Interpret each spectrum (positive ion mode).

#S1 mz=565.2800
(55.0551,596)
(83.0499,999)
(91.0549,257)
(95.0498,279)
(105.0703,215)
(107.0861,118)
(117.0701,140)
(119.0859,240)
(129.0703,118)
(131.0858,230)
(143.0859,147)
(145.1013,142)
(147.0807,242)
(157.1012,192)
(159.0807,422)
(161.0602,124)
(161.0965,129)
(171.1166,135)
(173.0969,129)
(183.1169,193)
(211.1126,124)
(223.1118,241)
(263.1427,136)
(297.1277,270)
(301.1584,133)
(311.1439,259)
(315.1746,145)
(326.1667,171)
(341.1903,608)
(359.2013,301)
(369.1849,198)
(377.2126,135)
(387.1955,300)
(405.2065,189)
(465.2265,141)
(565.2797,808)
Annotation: Tentative composition C33H41O8+. Collision energy 27.5.
Peak formulas, by exact mass: m/z 55.0551 C4H7+; m/z 83.0499 C5H7O+; m/z 91.0549 C7H7+; m/z 95.0498 C6H7O+; m/z 105.0703 C8H9+; m/z 107.0861 C8H11+; m/z 117.0701 C9H9+; m/z 119.0859 C9H11+; m/z 129.0703 C10H9+; m/z 131.0858 C10H11+; m/z 143.0859 C11H11+; m/z 145.1013 C11H13+; m/z 147.0807 C10H11O+; m/z 157.1012 C12H13+; m/z 159.0807 C11H11O+; m/z 161.0602 C10H9O2+; m/z 161.0965 C11H13O+; m/z 171.1166 C13H15+; m/z 173.0969 C12H13O+; m/z 183.1169 C14H15+; m/z 211.1126 C15H15O+; m/z 223.1118 C16H15O+; m/z 297.1277 C22H17O+; m/z 311.1439 C23H19O+; m/z 315.1746 C23H23O+; m/z 326.1667 C24H22O+•; m/z 341.1903 C25H25O+; m/z 359.2013 C25H27O2+; m/z 369.1849 C26H25O2+; m/z 377.2126 C25H29O3+; m/z 387.1955 C26H27O3+; m/z 405.2065 C26H29O4+; m/z 565.2797 C33H41O8+ (precursor)

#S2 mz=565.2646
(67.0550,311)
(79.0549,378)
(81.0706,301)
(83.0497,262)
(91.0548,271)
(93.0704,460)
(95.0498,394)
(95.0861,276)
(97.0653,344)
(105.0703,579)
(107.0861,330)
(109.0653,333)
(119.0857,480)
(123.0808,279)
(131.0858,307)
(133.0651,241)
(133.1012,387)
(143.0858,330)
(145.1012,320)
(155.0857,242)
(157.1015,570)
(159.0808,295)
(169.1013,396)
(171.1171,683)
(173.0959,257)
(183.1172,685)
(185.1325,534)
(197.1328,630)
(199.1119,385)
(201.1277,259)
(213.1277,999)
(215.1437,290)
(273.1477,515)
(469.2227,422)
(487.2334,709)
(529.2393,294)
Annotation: C29H41O11+; most likely C29H40O11 as [M+H]+. No structure assigned. Collision energy 27.5.
Peak formulas, by exact mass: m/z 67.0550 C5H7+; m/z 79.0549 C6H7+; m/z 81.0706 C6H9+; m/z 83.0497 C5H7O+; m/z 91.0548 C7H7+; m/z 93.0704 C7H9+; m/z 95.0498 C6H7O+; m/z 95.0861 C7H11+; m/z 97.0653 C6H9O+; m/z 105.0703 C8H9+; m/z 107.0861 C8H11+; m/z 109.0653 C7H9O+; m/z 119.0857 C9H11+; m/z 123.0808 C8H11O+; m/z 131.0858 C10H11+; m/z 133.0651 C9H9O+; m/z 133.1012 C10H13+; m/z 143.0858 C11H11+; m/z 145.1012 C11H13+; m/z 155.0857 C12H11+; m/z 157.1015 C12H13+; m/z 159.0808 C11H11O+; m/z 169.1013 C13H13+; m/z 171.1171 C13H15+; m/z 173.0959 C12H13O+; m/z 183.1172 C14H15+; m/z 185.1325 C14H17+; m/z 197.1328 C15H17+; m/z 199.1119 C14H15O+; m/z 201.1277 C14H17O+; m/z 213.1277 C15H17O+; m/z 215.1437 C15H19O+; m/z 469.2227 C27H33O7+ (C2H8O4 lost); m/z 487.2334 C27H35O8+ (C2H6O3 lost)

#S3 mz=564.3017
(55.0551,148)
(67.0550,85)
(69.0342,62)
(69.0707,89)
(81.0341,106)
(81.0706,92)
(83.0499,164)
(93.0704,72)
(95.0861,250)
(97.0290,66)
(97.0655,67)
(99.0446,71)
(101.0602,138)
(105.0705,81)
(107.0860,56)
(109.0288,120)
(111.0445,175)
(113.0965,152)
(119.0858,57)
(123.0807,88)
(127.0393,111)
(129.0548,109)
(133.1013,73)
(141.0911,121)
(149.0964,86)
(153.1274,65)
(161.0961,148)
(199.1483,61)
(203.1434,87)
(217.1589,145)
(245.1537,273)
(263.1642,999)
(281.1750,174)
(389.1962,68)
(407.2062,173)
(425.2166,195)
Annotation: Tentative composition C26H46NO12+. Collision energy 27.5.
Peak formulas, by exact mass: m/z 55.0551 C4H7+; m/z 67.0550 C5H7+; m/z 69.0342 C4H5O+; m/z 69.0707 C5H9+; m/z 81.0341 C5H5O+; m/z 81.0706 C6H9+; m/z 83.0499 C5H7O+; m/z 93.0704 C7H9+; m/z 95.0861 C7H11+; m/z 97.0290 C5H5O2+; m/z 97.0655 C6H9O+; m/z 99.0446 C5H7O2+; m/z 101.0602 C5H9O2+; m/z 105.0705 C8H9+; m/z 107.0860 C8H11+; m/z 109.0288 C6H5O2+; m/z 111.0445 C6H7O2+; m/z 113.0965 C7H13O+; m/z 119.0858 C9H11+; m/z 123.0807 C8H11O+; m/z 127.0393 C6H7O3+; m/z 129.0548 C6H9O3+; m/z 133.1013 C10H13+; m/z 141.0911 C8H13O2+; m/z 149.0964 C10H13O+; m/z 153.1274 C10H17O+; m/z 161.0961 C11H13O+; m/z 199.1483 C15H19+; m/z 203.1434 C14H19O+; m/z 217.1589 C15H21O+; m/z 245.1537 C16H21O2+; m/z 263.1642 C16H23O3+; m/z 281.1750 C16H25O4+

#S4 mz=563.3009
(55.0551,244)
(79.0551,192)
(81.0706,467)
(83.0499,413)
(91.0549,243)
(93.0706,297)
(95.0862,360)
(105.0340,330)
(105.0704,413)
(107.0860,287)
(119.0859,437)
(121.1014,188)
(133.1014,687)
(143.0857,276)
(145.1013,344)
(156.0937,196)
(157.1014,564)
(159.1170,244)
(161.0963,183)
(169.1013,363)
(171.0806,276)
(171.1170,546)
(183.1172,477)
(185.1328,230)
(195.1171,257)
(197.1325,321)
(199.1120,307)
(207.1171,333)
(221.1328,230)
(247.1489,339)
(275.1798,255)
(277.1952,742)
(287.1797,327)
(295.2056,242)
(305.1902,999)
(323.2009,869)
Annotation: Tentative composition C34H43O7+. Collision energy 27.5.
Peak formulas, by exact mass: m/z 55.0551 C4H7+; m/z 79.0551 C6H7+; m/z 81.0706 C6H9+; m/z 83.0499 C5H7O+; m/z 91.0549 C7H7+; m/z 93.0706 C7H9+; m/z 95.0862 C7H11+; m/z 105.0340 C7H5O+; m/z 105.0704 C8H9+; m/z 107.0860 C8H11+; m/z 119.0859 C9H11+; m/z 121.1014 C9H13+; m/z 133.1014 C10H13+; m/z 143.0857 C11H11+; m/z 145.1013 C11H13+; m/z 156.0937 C12H12+•; m/z 157.1014 C12H13+; m/z 159.1170 C12H15+; m/z 161.0963 C11H13O+; m/z 169.1013 C13H13+; m/z 171.0806 C12H11O+; m/z 171.1170 C13H15+; m/z 183.1172 C14H15+; m/z 185.1328 C14H17+; m/z 195.1171 C15H15+; m/z 197.1325 C15H17+; m/z 199.1120 C14H15O+; m/z 207.1171 C16H15+; m/z 221.1328 C17H17+; m/z 247.1489 C19H19+; m/z 275.1798 C21H23+; m/z 277.1952 C21H25+; m/z 287.1797 C22H23+; m/z 295.2056 C21H27O+; m/z 305.1902 C22H25O+; m/z 323.2009 C22H27O2+

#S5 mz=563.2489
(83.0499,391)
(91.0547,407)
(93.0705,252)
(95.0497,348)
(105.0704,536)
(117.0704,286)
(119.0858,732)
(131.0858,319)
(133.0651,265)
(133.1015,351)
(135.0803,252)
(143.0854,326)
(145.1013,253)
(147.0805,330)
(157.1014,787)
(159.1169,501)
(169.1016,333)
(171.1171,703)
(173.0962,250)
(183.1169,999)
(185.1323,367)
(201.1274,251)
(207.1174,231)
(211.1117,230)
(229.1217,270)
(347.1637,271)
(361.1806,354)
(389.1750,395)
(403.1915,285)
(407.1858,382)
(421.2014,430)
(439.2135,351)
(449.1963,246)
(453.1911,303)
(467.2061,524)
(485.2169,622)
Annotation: C29H39O11+; most likely C29H38O11 as [M+H]+. No structure assigned. Collision energy 27.5.
Peak formulas, by exact mass: m/z 83.0499 C5H7O+; m/z 91.0547 C7H7+; m/z 93.0705 C7H9+; m/z 95.0497 C6H7O+; m/z 105.0704 C8H9+; m/z 117.0704 C9H9+; m/z 119.0858 C9H11+; m/z 131.0858 C10H11+; m/z 133.0651 C9H9O+; m/z 133.1015 C10H13+; m/z 135.0803 C9H11O+; m/z 143.0854 C11H11+; m/z 145.1013 C11H13+; m/z 147.0805 C10H11O+; m/z 157.1014 C12H13+; m/z 159.1169 C12H15+; m/z 169.1016 C13H13+; m/z 171.1171 C13H15+; m/z 173.0962 C12H13O+; m/z 183.1169 C14H15+; m/z 185.1323 C14H17+; m/z 201.1274 C14H17O+; m/z 207.1174 C16H15+; m/z 211.1117 C15H15O+; m/z 403.1915 C26H27O4+; m/z 421.2014 C26H29O5+; m/z 439.2135 C26H31O6+; m/z 449.1963 C27H29O6+; m/z 453.1911 C26H29O7+; m/z 485.2169 C27H33O8+ (C2H6O3 lost)

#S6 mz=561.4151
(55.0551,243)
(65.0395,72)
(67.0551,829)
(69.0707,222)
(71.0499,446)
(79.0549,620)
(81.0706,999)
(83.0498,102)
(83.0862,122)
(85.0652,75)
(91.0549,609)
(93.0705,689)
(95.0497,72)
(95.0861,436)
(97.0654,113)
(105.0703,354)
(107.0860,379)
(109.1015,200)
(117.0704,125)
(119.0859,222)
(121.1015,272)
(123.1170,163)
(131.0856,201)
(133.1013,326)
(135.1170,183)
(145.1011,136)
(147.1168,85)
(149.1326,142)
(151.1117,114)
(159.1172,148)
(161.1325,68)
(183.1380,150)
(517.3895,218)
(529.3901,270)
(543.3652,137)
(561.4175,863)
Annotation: Tentative composition C34H57O6+. Collision energy 27.5.
Peak formulas, by exact mass: m/z 55.0551 C4H7+; m/z 65.0395 C5H5+; m/z 67.0551 C5H7+; m/z 69.0707 C5H9+; m/z 71.0499 C4H7O+; m/z 79.0549 C6H7+; m/z 81.0706 C6H9+; m/z 83.0498 C5H7O+; m/z 83.0862 C6H11+; m/z 85.0652 C5H9O+; m/z 91.0549 C7H7+; m/z 93.0705 C7H9+; m/z 95.0497 C6H7O+; m/z 95.0861 C7H11+; m/z 97.0654 C6H9O+; m/z 105.0703 C8H9+; m/z 107.0860 C8H11+; m/z 109.1015 C8H13+; m/z 117.0704 C9H9+; m/z 119.0859 C9H11+; m/z 121.1015 C9H13+; m/z 123.1170 C9H15+; m/z 131.0856 C10H11+; m/z 133.1013 C10H13+; m/z 135.1170 C10H15+; m/z 145.1011 C11H13+; m/z 147.1168 C11H15+; m/z 149.1326 C11H17+; m/z 151.1117 C10H15O+; m/z 159.1172 C12H15+; m/z 161.1325 C12H17+; m/z 183.1380 C11H19O2+; m/z 517.3895 C32H53O5+ (C2H4O lost); m/z 529.3901 C33H53O5+ (CH4O lost); m/z 561.4175 C34H57O6+ (precursor)

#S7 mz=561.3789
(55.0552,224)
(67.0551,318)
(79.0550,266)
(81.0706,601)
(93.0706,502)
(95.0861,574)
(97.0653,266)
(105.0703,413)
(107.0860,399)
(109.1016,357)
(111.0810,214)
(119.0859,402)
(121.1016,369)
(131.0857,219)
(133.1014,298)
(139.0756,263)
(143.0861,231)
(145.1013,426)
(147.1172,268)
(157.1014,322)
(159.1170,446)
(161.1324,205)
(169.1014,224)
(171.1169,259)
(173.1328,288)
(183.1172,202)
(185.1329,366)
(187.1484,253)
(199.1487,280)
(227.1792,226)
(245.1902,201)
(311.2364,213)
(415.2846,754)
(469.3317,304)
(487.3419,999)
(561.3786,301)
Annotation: C33H53O7+; most likely C33H52O7 as [M+H]+. No structure assigned. Collision energy 27.5.
Peak formulas, by exact mass: m/z 55.0552 C4H7+; m/z 67.0551 C5H7+; m/z 79.0550 C6H7+; m/z 81.0706 C6H9+; m/z 93.0706 C7H9+; m/z 95.0861 C7H11+; m/z 97.0653 C6H9O+; m/z 105.0703 C8H9+; m/z 107.0860 C8H11+; m/z 109.1016 C8H13+; m/z 111.0810 C7H11O+; m/z 119.0859 C9H11+; m/z 121.1016 C9H13+; m/z 131.0857 C10H11+; m/z 133.1014 C10H13+; m/z 139.0756 C8H11O2+; m/z 143.0861 C11H11+; m/z 145.1013 C11H13+; m/z 147.1172 C11H15+; m/z 157.1014 C12H13+; m/z 159.1170 C12H15+; m/z 161.1324 C12H17+; m/z 169.1014 C13H13+; m/z 171.1169 C13H15+; m/z 173.1328 C13H17+; m/z 183.1172 C14H15+; m/z 185.1329 C14H17+; m/z 187.1484 C14H19+; m/z 199.1487 C15H19+; m/z 227.1792 C17H23+; m/z 245.1902 C17H25O+; m/z 415.2846 C26H39O4+; m/z 469.3317 C30H45O4+ (C3H8O3 lost); m/z 487.3419 C30H47O5+ (C3H6O2 lost); m/z 561.3786 C33H53O7+ (precursor)

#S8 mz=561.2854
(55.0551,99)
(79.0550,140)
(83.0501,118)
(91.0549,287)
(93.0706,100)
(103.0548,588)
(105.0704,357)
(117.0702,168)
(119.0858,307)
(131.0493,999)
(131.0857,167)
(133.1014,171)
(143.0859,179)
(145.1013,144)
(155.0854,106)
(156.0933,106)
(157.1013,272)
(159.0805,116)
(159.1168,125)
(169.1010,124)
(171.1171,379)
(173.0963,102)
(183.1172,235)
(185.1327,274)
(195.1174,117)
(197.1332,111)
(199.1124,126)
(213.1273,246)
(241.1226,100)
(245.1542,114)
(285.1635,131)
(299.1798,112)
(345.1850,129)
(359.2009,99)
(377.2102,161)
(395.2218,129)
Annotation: Tentative formulas, best first: C34H41O7+ (92% of fragment height). If C34H41O7+: main product ions: 395.2218 C25H31O4+, 359.2009 C25H27O2+, 345.1850 C24H25O2+, 299.1798 C23H23+, 245.1542 C16H21O2+, 241.1226 C16H17O2+, 213.1273 C15H17O+, 199.1124 C14H15O+, 197.1332 C15H17+, 195.1174 C15H15+, 185.1327 C14H17+, 183.1172 C14H15+, 173.0963 C12H13O+, 171.1171 C13H15+, 169.1010 C13H13+, 159.1168 C12H15+, 159.0805 C11H11O+, 157.1013 C12H13+, 155.0854 C12H11+, 145.1013 C11H13+, 143.0859 C11H11+, 133.1014 C10H13+, 131.0857 C10H11+, 131.0493 C9H7O+, 119.0858 C9H11+, 117.0702 C9H9+, 105.0704 C8H9+, 103.0548 C8H7+, 93.0706 C7H9+, 91.0549 C7H7+, 83.0501 C5H7O+, 79.0550 C6H7+, 55.0551 C4H7+. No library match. Collision energy 27.5.

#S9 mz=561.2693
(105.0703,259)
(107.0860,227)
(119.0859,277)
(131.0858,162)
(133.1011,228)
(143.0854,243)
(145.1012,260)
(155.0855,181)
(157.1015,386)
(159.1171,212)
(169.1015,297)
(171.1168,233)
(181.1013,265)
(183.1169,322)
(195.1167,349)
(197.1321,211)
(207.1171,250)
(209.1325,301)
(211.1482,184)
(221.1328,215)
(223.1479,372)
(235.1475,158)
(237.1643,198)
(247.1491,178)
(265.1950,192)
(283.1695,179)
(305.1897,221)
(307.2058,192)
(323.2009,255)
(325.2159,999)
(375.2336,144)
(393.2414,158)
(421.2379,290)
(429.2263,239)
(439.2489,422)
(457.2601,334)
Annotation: The ion is C30H41O10+. Collision energy 27.5.
Peak formulas, by exact mass: m/z 105.0703 C8H9+; m/z 107.0860 C8H11+; m/z 119.0859 C9H11+; m/z 131.0858 C10H11+; m/z 133.1011 C10H13+; m/z 143.0854 C11H11+; m/z 145.1012 C11H13+; m/z 155.0855 C12H11+; m/z 157.1015 C12H13+; m/z 159.1171 C12H15+; m/z 169.1015 C13H13+; m/z 171.1168 C13H15+; m/z 181.1013 C14H13+; m/z 183.1169 C14H15+; m/z 195.1167 C15H15+; m/z 197.1321 C15H17+; m/z 207.1171 C16H15+; m/z 209.1325 C16H17+; m/z 211.1482 C16H19+; m/z 221.1328 C17H17+; m/z 223.1479 C17H19+; m/z 237.1643 C18H21+; m/z 247.1491 C19H19+; m/z 265.1950 C20H25+; m/z 283.1695 C19H23O2+; m/z 307.2058 C22H27O+; m/z 323.2009 C22H27O2+; m/z 375.2336 C26H31O2+; m/z 421.2379 C27H33O4+; m/z 439.2489 C27H35O5+; m/z 457.2601 C27H37O6+

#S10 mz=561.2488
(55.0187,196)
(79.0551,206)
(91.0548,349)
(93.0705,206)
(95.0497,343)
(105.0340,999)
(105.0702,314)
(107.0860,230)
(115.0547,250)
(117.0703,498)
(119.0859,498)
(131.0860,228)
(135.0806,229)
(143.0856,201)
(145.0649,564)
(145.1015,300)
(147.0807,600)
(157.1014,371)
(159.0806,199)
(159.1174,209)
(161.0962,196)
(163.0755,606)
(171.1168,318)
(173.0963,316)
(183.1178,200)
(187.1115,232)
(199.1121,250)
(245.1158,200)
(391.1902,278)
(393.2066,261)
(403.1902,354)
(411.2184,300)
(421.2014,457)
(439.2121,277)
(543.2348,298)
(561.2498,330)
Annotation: Tentative composition C33H37O8+. Collision energy 27.5.
Peak formulas, by exact mass: m/z 55.0187 C3H3O+; m/z 79.0551 C6H7+; m/z 91.0548 C7H7+; m/z 93.0705 C7H9+; m/z 95.0497 C6H7O+; m/z 105.0340 C7H5O+; m/z 105.0702 C8H9+; m/z 107.0860 C8H11+; m/z 115.0547 C9H7+; m/z 117.0703 C9H9+; m/z 119.0859 C9H11+; m/z 131.0860 C10H11+; m/z 135.0806 C9H11O+; m/z 143.0856 C11H11+; m/z 145.0649 C10H9O+; m/z 145.1015 C11H13+; m/z 147.0807 C10H11O+; m/z 157.1014 C12H13+; m/z 159.0806 C11H11O+; m/z 159.1174 C12H15+; m/z 161.0962 C11H13O+; m/z 163.0755 C10H11O2+; m/z 171.1168 C13H15+; m/z 173.0963 C12H13O+; m/z 183.1178 C14H15+; m/z 187.1115 C13H15O+; m/z 199.1121 C14H15O+; m/z 391.1902 C25H27O4+; m/z 393.2066 C25H29O4+; m/z 403.1902 C26H27O4+; m/z 411.2184 C25H31O5+; m/z 421.2014 C26H29O5+; m/z 439.2121 C26H31O6+; m/z 561.2498 C33H37O8+ (precursor)

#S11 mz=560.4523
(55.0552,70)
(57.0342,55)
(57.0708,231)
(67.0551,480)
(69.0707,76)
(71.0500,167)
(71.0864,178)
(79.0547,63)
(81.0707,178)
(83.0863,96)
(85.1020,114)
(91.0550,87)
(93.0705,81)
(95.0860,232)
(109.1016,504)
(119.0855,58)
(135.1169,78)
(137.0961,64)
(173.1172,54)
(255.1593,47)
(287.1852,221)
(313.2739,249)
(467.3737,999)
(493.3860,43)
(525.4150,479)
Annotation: Tentative composition C31H62NO7+. Collision energy 27.5.
Peak formulas, by exact mass: m/z 55.0552 C4H7+; m/z 57.0342 C3H5O+; m/z 57.0708 C4H9+; m/z 67.0551 C5H7+; m/z 69.0707 C5H9+; m/z 71.0500 C4H7O+; m/z 71.0864 C5H11+; m/z 79.0547 C6H7+; m/z 81.0707 C6H9+; m/z 83.0863 C6H11+; m/z 85.1020 C6H13+; m/z 91.0550 C7H7+; m/z 93.0705 C7H9+; m/z 95.0860 C7H11+; m/z 109.1016 C8H13+; m/z 119.0855 C9H11+; m/z 135.1169 C10H15+; m/z 137.0961 C9H13O+; m/z 173.1172 C9H17O3+; m/z 255.1593 C14H23O4+; m/z 287.1852 C15H27O5+; m/z 313.2739 C19H37O3+; m/z 467.3737 C28H51O5+ (C3H11NO2 lost); m/z 525.4150 C31H57O6+ (H2O + NH3 lost)

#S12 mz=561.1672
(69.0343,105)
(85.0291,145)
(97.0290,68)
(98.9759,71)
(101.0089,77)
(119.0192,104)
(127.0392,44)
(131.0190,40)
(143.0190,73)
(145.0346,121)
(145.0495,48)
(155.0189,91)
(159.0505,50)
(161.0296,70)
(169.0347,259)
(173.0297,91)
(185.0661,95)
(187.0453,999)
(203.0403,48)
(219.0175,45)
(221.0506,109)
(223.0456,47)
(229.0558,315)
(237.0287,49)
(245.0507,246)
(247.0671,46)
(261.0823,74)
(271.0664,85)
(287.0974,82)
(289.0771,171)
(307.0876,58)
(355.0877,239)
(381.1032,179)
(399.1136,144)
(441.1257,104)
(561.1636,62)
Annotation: Small ions: 97.0290 C5H5O2+, 85.0291 C4H5O2+. Tentative formulas, best first: C28H30N2NaO7S+ (92% of fragment height). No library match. Collision energy 27.5.

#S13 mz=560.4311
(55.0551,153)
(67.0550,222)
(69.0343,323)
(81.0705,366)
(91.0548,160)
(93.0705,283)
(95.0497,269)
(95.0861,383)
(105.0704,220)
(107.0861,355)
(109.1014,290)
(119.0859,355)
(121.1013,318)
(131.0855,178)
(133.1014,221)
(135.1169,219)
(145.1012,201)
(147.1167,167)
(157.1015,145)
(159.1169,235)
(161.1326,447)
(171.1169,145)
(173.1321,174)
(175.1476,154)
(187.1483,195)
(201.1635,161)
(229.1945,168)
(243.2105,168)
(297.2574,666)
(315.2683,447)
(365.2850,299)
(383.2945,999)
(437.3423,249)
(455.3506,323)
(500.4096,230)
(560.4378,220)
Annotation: Tentative composition C34H58NO5+. Collision energy 27.5.
Peak formulas, by exact mass: m/z 55.0551 C4H7+; m/z 67.0550 C5H7+; m/z 69.0343 C4H5O+; m/z 81.0705 C6H9+; m/z 91.0548 C7H7+; m/z 93.0705 C7H9+; m/z 95.0497 C6H7O+; m/z 95.0861 C7H11+; m/z 105.0704 C8H9+; m/z 107.0861 C8H11+; m/z 109.1014 C8H13+; m/z 119.0859 C9H11+; m/z 121.1013 C9H13+; m/z 131.0855 C10H11+; m/z 133.1014 C10H13+; m/z 135.1169 C10H15+; m/z 145.1012 C11H13+; m/z 147.1167 C11H15+; m/z 157.1015 C12H13+; m/z 159.1169 C12H15+; m/z 161.1326 C12H17+; m/z 171.1169 C13H15+; m/z 173.1321 C13H17+; m/z 175.1476 C13H19+; m/z 187.1483 C14H19+; m/z 201.1635 C15H21+; m/z 243.2105 C18H27+; m/z 315.2683 C22H35O+; m/z 383.2945 C26H39O2+; m/z 500.4096 C32H54NO3+ (C2H4O2 lost); m/z 560.4378 C34H58NO5+ (precursor)

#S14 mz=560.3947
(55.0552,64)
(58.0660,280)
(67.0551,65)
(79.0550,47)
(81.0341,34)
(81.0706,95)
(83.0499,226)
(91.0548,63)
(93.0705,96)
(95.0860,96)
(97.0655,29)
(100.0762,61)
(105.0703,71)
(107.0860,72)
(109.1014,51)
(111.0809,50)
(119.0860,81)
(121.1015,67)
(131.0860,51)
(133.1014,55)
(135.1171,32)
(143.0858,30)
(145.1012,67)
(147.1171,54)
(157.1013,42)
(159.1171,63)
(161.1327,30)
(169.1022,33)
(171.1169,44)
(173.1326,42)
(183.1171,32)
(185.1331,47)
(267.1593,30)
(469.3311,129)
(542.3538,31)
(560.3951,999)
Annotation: Small ions: 173.1326 C13H17+, 171.1169 C13H15+, 169.1022 C13H13+, 161.1327 C12H17+, 159.1171 C12H15+, 157.1013 C12H13+, 147.1171 C11H15+, 145.1012 C11H13+, 143.0858 C11H11+, 135.1171 C10H15+, 133.1014 C10H13+, 131.0860 C10H11+, 121.1015 C9H13+, 119.0860 C9H11+, 111.0809 C7H11O+, 109.1014 C8H13+, 107.0860 C8H11+, 105.0703 C8H9+, 100.0762 C5H10NO+, 97.0655 C6H9O+, 95.0860 C7H11+, 93.0705 C7H9+, 91.0548 C7H7+, 83.0499 C5H7O+, 81.0706 C6H9+, 81.0341 C5H5O+, 79.0550 C6H7+. Often a marker: 91.0548 (benzyl or tropylium); isomers are possible. No confident formula. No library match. Collision energy 27.5.

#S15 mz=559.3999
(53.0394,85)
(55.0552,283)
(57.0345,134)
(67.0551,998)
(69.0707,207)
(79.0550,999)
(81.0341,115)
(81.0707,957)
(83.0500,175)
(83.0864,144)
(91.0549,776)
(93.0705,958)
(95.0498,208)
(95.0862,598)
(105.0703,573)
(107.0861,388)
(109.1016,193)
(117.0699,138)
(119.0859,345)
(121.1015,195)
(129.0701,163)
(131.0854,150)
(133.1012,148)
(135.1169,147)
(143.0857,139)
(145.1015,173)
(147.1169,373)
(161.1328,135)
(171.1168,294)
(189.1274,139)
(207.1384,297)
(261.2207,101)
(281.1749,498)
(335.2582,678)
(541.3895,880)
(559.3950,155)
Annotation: Tentative composition C34H55O6+. Collision energy 27.5.
Peak formulas, by exact mass: m/z 53.0394 C4H5+; m/z 55.0552 C4H7+; m/z 57.0345 C3H5O+; m/z 67.0551 C5H7+; m/z 69.0707 C5H9+; m/z 79.0550 C6H7+; m/z 81.0341 C5H5O+; m/z 81.0707 C6H9+; m/z 83.0500 C5H7O+; m/z 83.0864 C6H11+; m/z 91.0549 C7H7+; m/z 93.0705 C7H9+; m/z 95.0498 C6H7O+; m/z 95.0862 C7H11+; m/z 105.0703 C8H9+; m/z 107.0861 C8H11+; m/z 109.1016 C8H13+; m/z 117.0699 C9H9+; m/z 119.0859 C9H11+; m/z 121.1015 C9H13+; m/z 129.0701 C10H9+; m/z 131.0854 C10H11+; m/z 133.1012 C10H13+; m/z 135.1169 C10H15+; m/z 143.0857 C11H11+; m/z 145.1015 C11H13+; m/z 147.1169 C11H15+; m/z 161.1328 C12H17+; m/z 171.1168 C13H15+; m/z 189.1274 C13H17O+; m/z 207.1384 C13H19O2+; m/z 281.1749 C16H25O4+; m/z 335.2582 C21H35O3+; m/z 541.3895 C34H53O5+ (H2O lost); m/z 559.3950 C34H55O6+ (precursor)

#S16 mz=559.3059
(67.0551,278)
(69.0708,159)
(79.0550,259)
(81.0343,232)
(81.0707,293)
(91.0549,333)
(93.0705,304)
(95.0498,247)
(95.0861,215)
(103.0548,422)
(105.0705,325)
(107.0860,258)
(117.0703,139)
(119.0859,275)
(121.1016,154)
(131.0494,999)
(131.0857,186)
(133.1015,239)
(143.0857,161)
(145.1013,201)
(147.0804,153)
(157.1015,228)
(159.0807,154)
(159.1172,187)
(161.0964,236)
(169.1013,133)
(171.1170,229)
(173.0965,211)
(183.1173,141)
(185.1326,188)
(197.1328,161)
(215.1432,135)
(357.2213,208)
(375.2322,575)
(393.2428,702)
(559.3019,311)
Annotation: Tentative formulas, best first: C35H43O6+ (86% of fragment height). If C35H43O6+: peaks explained: 393.2428 C26H33O3+, 375.2322 C26H31O2+, 357.2213 C26H29O+, 215.1432 C15H19O+, 197.1328 C15H17+, 185.1326 C14H17+, 183.1173 C14H15+, 173.0965 C12H13O+, 171.1170 C13H15+, 169.1013 C13H13+, 161.0964 C11H13O+, 159.1172 C12H15+, 159.0807 C11H11O+, 157.1015 C12H13+, 147.0804 C10H11O+, 145.1013 C11H13+, 143.0857 C11H11+, 133.1015 C10H13+, 131.0857 C10H11+, 131.0494 C9H7O+, 121.1016 C9H13+, 119.0859 C9H11+, 117.0703 C9H9+, 107.0860 C8H11+, 105.0705 C8H9+, 103.0548 C8H7+, 95.0861 C7H11+, 95.0498 C6H7O+, 93.0705 C7H9+, 91.0549 C7H7+, 81.0707 C6H9+, 81.0343 C5H5O+, 79.0550 C6H7+, 69.0708 C5H9+, 67.0551 C5H7+. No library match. Collision energy 27.5.

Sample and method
Organism listed for the study: Melia azedarach
Acquired on: Q Exactive
Title: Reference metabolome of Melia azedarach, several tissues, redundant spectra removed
